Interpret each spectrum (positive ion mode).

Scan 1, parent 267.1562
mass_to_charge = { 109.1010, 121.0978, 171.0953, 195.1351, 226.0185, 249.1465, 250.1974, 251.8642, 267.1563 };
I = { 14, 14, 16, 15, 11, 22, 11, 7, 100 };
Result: Tentative composition C13H24NaO4+. RT = 4.4 min.
Fragment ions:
109.1010: C8H13+
195.1351: C10H20NaO2+
249.1465: C13H22NaO3+
267.1563: C13H24NaO4+ (precursor)
Possible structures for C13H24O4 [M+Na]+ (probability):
6-(1-hydroxybutyl)-2,2,6-trimethyloxane-3-carboxylic acid, CCCC(O)C1(C)CCC(C(=O)O)C(C)(C)O1 (0.17)
something else (0.83)

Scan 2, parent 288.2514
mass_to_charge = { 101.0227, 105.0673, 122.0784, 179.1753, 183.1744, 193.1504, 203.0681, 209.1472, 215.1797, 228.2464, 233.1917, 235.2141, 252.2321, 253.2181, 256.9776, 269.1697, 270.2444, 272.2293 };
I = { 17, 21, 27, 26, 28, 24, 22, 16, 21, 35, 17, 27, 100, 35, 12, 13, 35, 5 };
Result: Tentative composition C16H34NO3+. RT = 4.4 min

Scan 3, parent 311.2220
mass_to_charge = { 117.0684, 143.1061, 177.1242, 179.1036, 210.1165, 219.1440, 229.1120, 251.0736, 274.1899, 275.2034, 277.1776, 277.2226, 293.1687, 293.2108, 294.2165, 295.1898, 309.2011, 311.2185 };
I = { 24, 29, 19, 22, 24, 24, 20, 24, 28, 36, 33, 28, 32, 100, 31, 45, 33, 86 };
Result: Likely formula C18H30O4 ([M+H]+, ion C18H31O4+). RT = 4.4 min

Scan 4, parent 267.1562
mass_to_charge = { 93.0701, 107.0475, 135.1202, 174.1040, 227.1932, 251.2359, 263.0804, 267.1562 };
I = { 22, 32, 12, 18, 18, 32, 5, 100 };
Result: [M+Na]+ of C13H24O4; a weak lead is 12-methoxy-12-oxododecanoic acid, COC(=O)CCCCCCCCCCC(=O)O or something close to it. RT = 4.4 min

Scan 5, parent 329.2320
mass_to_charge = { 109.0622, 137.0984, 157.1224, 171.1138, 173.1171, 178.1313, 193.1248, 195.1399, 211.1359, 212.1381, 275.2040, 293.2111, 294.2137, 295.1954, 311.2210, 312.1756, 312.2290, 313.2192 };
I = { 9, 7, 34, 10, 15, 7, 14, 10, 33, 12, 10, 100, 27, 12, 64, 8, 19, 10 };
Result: Likely formula C18H32O5 ([M+H]+, ion C18H33O5+). This scan alone may not settle the call. RT = 4.4 min.
Fragment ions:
157.1224: C9H17O2+
173.1171: C9H17O3+
293.2111: C18H29O3+
311.2210: C18H31O4+

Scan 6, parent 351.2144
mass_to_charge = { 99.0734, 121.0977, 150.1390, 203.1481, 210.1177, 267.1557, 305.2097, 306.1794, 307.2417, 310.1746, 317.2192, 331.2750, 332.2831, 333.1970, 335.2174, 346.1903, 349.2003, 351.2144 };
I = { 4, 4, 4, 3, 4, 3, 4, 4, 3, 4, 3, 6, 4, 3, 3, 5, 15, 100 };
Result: Tentative composition C20H31O5+. This scan alone may not settle the call. RT = 4.4 min

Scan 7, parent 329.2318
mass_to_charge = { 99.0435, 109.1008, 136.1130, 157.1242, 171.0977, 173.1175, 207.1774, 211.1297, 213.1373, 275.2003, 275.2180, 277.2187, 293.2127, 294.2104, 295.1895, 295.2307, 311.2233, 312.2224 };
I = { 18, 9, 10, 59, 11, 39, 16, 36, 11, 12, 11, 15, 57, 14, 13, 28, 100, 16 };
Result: Tentative composition C18H33O5+. RT = 4.4 min.
Fragment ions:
99.0435: C5H7O2+
109.1008: C8H13+
173.1175: C9H17O3+
275.2003: C18H27O2+
293.2127: C18H29O3+
295.1895: C17H27O4+
311.2233: C18H31O4+

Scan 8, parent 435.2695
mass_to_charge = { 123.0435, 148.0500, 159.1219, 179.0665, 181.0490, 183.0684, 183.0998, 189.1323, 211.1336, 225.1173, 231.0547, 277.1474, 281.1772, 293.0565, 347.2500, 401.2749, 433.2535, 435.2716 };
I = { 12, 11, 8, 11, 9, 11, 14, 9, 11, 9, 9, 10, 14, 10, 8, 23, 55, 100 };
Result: Tentative composition C25H39O6+. This scan alone may not settle the call. RT = 4.4 min

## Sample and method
Sample origin: Homo sapiens
MS platform: maXis
Preparation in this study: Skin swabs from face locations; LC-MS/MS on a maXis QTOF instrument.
Time: day 1, 24 hours after first use
Treatment: Colgate facial cleanser
Material: facial skin swab
Data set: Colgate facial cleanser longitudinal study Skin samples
Tags: Facial cleanser, skin, temporal
Repository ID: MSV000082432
